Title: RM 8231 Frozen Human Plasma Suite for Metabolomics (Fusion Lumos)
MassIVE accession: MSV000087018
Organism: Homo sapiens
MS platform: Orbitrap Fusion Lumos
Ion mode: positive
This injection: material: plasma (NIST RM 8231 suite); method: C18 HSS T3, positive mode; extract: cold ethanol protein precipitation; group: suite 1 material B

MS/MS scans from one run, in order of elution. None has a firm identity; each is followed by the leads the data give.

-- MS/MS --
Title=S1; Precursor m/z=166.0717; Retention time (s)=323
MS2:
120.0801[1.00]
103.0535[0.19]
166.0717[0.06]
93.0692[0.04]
Tentative composition C6H8N5O+. This spectrum alone may not be enough to confirm it. Some main peaks are unassigned, so the spectrum may be mixed.

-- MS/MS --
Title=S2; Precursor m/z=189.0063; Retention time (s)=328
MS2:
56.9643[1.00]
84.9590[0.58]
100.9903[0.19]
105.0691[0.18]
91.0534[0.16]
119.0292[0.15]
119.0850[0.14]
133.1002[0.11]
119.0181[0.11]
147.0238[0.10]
Reads as inorganic or metal-containing ion. This scan alone may not settle the call. (p = 0.78)

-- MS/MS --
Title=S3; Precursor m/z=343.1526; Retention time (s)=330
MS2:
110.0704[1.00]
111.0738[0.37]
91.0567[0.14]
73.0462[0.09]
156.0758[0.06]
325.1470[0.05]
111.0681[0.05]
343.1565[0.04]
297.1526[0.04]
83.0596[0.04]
Low-mass fragments fit 156.0758 C6H10N3O2+, 110.0704 C5H8N3+. Often a marker: 110.0704 (histidine immonium); isomers are possible. Formula: undetermined. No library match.

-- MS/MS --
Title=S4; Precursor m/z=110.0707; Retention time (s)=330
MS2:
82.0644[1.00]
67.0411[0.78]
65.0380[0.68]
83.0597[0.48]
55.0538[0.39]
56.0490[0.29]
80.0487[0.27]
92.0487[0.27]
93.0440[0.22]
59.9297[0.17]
The ion is C5H8N3+.

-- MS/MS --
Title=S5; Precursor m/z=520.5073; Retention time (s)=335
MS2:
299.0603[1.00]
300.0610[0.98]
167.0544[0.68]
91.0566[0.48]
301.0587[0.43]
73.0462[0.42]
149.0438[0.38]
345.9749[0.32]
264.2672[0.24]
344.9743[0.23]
Low-mass fragments fit 149.0438 C5H9O5+. Formula: undetermined. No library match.

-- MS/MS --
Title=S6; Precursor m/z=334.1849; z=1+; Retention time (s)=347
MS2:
85.0276[1.00] = C4H5O2+
334.1844[0.58] = precursor
137.0587[0.52] = C8H9O2+
60.0803[0.21] = C3H10N+
113.0588[0.13] = C6H9O2+
109.0642[0.10] = C7H9O+
67.0536[0.09] = C5H7+
145.0492[0.08] = C6H9O4+
155.0695[0.07] = C8H11O3+
239.0901[0.06] = C12H15O5+ loss of C3H13NO2
A weak lead: CAR 8:1;O3, C15H27NO7, [M+H]+. (p = 0.64)

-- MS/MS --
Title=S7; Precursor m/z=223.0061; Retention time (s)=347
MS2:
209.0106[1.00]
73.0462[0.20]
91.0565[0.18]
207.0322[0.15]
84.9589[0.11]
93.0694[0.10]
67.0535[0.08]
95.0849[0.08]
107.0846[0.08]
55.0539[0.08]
Formula: undetermined. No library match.

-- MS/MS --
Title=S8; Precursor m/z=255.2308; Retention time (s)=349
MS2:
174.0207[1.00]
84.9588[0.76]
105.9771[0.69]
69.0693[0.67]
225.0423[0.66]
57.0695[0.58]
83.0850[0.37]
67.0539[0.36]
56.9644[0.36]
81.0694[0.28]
The ion is C16H31O2+.

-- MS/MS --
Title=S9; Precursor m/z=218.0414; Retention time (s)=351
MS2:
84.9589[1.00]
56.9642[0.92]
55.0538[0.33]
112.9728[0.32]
Tentative composition C9H9NNaO4+. This ion alone may not settle the call.

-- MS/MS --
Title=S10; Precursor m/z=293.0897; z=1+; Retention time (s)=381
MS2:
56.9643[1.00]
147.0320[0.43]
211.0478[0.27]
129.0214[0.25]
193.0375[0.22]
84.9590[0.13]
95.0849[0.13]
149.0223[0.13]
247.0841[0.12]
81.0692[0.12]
Probably not a sample metabolite as such: calcium adduct ion, CaC10H21O7+. (p = 0.54)

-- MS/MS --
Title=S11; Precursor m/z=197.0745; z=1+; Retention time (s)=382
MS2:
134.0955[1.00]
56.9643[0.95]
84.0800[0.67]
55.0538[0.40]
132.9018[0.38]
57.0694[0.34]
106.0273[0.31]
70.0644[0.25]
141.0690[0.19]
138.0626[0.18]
Low-mass fragments fit 134.0955 C9H12N+, 84.0800 C5H10N+, 70.0644 C4H8N+, 57.0694 C4H9+, 55.0538 C4H7+. Often a marker: 84.0800 (lysine or pipecolate immonium), 70.0644 (proline immonium); isomers are possible. Formula: undetermined. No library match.

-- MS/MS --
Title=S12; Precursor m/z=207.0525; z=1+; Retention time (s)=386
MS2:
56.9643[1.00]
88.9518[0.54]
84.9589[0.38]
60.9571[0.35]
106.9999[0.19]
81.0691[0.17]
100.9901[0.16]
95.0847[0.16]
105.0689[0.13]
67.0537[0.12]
Probably not a sample metabolite as such: calcium adduct ion, CaC6H15O5+. (p = 0.64)

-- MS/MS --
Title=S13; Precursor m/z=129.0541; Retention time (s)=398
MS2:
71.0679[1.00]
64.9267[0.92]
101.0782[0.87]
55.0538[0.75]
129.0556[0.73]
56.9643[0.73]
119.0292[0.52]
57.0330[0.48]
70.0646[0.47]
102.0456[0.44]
Precursor loses C2H2O3 to 55.0538. Low-mass fragments fit 57.0330 C3H5O+, 55.0538 C4H7+. Formula: undetermined. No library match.

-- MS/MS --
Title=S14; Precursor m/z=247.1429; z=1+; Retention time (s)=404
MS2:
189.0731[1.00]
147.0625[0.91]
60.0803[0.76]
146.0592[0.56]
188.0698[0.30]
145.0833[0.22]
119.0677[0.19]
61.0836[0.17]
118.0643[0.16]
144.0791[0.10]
The ion is C14H19N2O2+. Some main peaks are unassigned, so the spectrum may be mixed.

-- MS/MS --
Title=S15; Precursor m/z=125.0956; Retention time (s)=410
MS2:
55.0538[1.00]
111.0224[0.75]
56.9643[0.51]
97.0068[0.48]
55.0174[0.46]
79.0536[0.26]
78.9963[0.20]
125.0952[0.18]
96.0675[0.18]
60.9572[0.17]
The ion is C8H13O+. May be an in-source fragment.

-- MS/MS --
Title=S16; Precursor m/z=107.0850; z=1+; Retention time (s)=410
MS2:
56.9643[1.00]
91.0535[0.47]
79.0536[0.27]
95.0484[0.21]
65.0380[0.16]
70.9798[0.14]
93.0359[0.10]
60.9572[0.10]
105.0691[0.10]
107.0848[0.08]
The ion is C8H11+. This ion alone may not settle the call. Some main peaks are unassigned, so the spectrum may be mixed.

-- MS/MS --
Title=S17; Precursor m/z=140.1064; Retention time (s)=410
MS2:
94.0643[1.00] = C6H8N+ loss of C2H6O
84.0437[0.52] = C4H6NO+ loss of C4H8
122.0592[0.32]
108.0435[0.29]
55.0538[0.23] = C4H7+ loss of C4H7NO
67.0537[0.23] = C5H7+ loss of C3H7NO
140.1060[0.22] = precursor
80.0487[0.17] = C5H6N+ loss of C3H8O
112.0747[0.17] = C6H10NO+ loss of C2H4
82.0644[0.15] = C5H8N+ loss of C3H6O
Likely formula C8H13NO ([M+H]+, ion C8H14NO+). (p = 0.83)

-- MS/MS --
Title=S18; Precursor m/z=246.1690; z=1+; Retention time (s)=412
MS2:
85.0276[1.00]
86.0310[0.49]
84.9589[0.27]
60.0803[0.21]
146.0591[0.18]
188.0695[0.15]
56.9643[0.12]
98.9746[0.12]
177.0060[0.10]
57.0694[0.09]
The ion is C12H24NO4+. Some main peaks are unassigned, so the spectrum may be mixed.

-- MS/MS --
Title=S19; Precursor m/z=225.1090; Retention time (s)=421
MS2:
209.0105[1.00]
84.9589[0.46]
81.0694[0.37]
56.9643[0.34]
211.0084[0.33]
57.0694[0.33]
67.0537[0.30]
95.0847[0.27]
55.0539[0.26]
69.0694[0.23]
Tentative composition C10H18NaO4+.

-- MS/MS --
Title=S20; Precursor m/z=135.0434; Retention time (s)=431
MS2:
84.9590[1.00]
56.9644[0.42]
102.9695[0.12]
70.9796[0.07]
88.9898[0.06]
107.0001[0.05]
The ion is C8H7O2+. May be an in-source fragment. Some main peaks are unassigned, so the spectrum may be mixed.

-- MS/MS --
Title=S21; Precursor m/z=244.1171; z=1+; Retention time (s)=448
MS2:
142.0493[1.00] = C6H8NO3+
198.1118[0.91] = C10H16NO3+ loss of CH2O2
169.0854[0.77] = C9H13O3+ loss of C2H5NO2
69.0695[0.43] = C5H9+
244.1171[0.37] = precursor
144.1377[0.35] = C8H18NO+ loss of C3O4
85.0280[0.27] = C4H5O2+
86.0960[0.26] = C5H12N+
104.1065[0.24] = C5H14NO+
130.0492[0.18] = C5H8NO3+
Likely formula C11H17NO5 ([M+H]+, ion C11H18NO5+). Likely class: Carboxylic acids and derivatives. (p = 0.82).
Chance of each structure for C11H17NO5 [M+H]+: CC(C)CC(C(=O)O)N1CC(C(=O)O)CC1=O (11%) | CC(C)CC(C(=O)O)N1C(=O)CCC1C(=O)O (in silico) (3%) | other (86%)

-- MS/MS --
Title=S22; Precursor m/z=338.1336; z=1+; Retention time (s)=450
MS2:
120.0799[1.00] = C8H10N+
166.0853[0.54] = C9H12NO2+
145.0601[0.19] = C5H9N2O3+
69.0692[0.17] = C5H9+
127.0490[0.15] = C5H7N2O2+
70.0284[0.15] = C3H4NO+
83.0849[0.14] = C6H11+
57.0695[0.14] = C4H9+
97.1006[0.14] = C7H13+
81.0696[0.13] = C6H9+
[M+H]+ of C15H19N3O6; a weak lead is Asp-Gly-Phe, NC(CC(=O)O)C(=O)NCC(=O)NC(Cc1ccccc1)C(=O)O or something close to it. (p = 0.63).
Chance of each structure for C15H19N3O6 [M+H]+: Asp-Gly-Phe, NC(CC(=O)O)C(=O)NCC(=O)NC(Cc1ccccc1)C(=O)O (63%) | other (37%)

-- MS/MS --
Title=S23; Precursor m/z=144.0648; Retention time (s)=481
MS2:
98.0956[1.00]
98.0592[0.96] = C5H8NO+ loss of CH2O2
88.0386[0.88] = C3H6NO2+ loss of C3H4O
69.0693[0.73] = C5H9+ loss of CHNO3
70.0645[0.70] = C4H8N+ loss of C2H2O3
56.0490[0.58] = C3H6N+ loss of C3H4O3
144.0649[0.36] = precursor
84.0437[0.31] = C4H6NO+ loss of C2H4O2
115.0533[0.26]
55.0538[0.20] = C4H7+ loss of C2H3NO3
The ion is C6H10NO3+. (p = 0.98)

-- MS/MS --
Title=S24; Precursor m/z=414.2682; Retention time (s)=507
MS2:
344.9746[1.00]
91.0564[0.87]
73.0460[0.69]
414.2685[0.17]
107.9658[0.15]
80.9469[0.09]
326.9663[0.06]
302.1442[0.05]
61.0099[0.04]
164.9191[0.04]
Tentative composition C24H38NaO4+. The selected precursor is its M+1 isotope peak.

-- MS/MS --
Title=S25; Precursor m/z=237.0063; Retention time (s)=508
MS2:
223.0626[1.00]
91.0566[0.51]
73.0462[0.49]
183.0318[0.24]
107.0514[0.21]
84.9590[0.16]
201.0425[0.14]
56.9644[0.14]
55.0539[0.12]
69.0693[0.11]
Probably not a sample metabolite as such: calcium adduct ion, CaC9H9O5+. (p = 0.79)

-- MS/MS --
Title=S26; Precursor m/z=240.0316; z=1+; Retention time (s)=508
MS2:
204.0107[1.00] = C10H6NO2S+ loss of 2 H2O
176.0158[0.70] = C9H6NOS+ loss of CH2O2 + H2O
222.0211[0.16] = C10H8NO3S+ loss of H2O
240.0319[0.09] = precursor
226.0426[0.07]
57.0694[0.06]
148.0214[0.05] = C8H6NS+ loss of C2H4O4
71.0853[0.03]
Likely formula C10H9NO4S ([M+H]+, ion C10H10NO4S+). (p = 0.73)

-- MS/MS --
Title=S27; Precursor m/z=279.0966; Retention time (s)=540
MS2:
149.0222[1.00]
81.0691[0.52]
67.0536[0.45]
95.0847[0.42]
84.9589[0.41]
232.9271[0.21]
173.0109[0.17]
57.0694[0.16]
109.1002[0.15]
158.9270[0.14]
Low-mass fragments fit 109.1002 C8H13+, 95.0847 C7H11+, 81.0691 C6H9+, 67.0536 C5H7+, 57.0694 C4H9+. Formula candidates: C13H15N2O5+ 0.28. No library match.

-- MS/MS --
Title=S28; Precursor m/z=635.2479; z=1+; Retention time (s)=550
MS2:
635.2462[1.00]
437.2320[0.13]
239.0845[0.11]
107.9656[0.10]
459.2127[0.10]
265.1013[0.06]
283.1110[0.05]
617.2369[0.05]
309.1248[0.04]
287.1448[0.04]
Formula candidates: C31H38F3N4O5S+ 0.82; C31H40N4NaO7S+ 0.17. The first would be C31H37F3N4O5S as [M+H]+. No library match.

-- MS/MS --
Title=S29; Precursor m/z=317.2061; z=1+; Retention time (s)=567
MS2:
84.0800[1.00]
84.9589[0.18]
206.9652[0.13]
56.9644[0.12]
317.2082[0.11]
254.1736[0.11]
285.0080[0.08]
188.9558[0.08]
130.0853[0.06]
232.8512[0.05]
Low-mass fragments fit 130.0853 C6H12NO2+, 84.0800 C5H10N+. Often a marker: 84.0800 (lysine or pipecolate immonium); isomers are possible. Formula candidates: C15H29N2O5+ 0.27. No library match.

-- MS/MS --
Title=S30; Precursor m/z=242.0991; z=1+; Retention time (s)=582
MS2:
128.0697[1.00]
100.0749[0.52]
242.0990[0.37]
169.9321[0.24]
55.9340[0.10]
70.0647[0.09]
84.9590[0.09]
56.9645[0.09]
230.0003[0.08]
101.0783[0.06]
Low-mass fragments fit 128.0697 C6H10NO2+, 100.0749 C5H10NO+, 70.0647 C4H8N+. Formula candidates: C9H17NNaO5+ 0.13. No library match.

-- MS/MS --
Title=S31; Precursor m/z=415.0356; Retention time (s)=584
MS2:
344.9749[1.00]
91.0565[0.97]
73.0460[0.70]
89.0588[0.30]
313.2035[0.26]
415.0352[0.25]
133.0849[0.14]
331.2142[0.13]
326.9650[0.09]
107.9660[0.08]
Low-mass fragments fit 133.0849 C6H13O3+, 89.0588 C4H9O2+. Often a marker: 89.0588 (polyethylene glycol unit); isomers are possible. Formula: undetermined. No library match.

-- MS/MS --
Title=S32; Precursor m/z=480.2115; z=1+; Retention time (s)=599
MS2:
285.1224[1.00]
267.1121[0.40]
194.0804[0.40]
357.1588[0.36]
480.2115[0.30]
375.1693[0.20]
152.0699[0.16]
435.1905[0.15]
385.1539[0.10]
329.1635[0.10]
Likely formula C26H29N3O6 ([M+H]+, ion C26H30N3O6+).

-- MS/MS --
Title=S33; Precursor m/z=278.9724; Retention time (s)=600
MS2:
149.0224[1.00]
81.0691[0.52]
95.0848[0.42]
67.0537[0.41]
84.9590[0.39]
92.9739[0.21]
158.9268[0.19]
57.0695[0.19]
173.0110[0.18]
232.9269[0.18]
Probably not a sample metabolite as such: calcium adduct ion, CaC11H8O4Cl+. (p = 0.54)

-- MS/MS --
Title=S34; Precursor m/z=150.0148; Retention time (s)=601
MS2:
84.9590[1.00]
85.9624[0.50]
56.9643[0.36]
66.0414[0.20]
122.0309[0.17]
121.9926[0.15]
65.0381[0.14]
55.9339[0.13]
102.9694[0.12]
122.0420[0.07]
Formula: undetermined. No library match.
